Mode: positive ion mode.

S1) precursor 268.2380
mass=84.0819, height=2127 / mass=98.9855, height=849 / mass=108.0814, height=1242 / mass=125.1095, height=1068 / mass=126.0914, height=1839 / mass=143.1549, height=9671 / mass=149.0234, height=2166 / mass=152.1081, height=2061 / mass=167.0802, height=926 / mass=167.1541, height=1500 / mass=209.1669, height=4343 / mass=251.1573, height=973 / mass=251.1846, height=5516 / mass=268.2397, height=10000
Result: By mass alone: 152.1081 C9H14NO+, 143.1549 C8H19N2+, 108.0814 C7H10N+, 84.0819 C5H10N+. Often a marker: 84.0819 (lysine or pipecolate immonium); isomers are possible. No confident formula. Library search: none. RT 2.3 min.

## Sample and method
Material: lipid standards
Method: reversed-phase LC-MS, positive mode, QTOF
Run type: standard
Dataset: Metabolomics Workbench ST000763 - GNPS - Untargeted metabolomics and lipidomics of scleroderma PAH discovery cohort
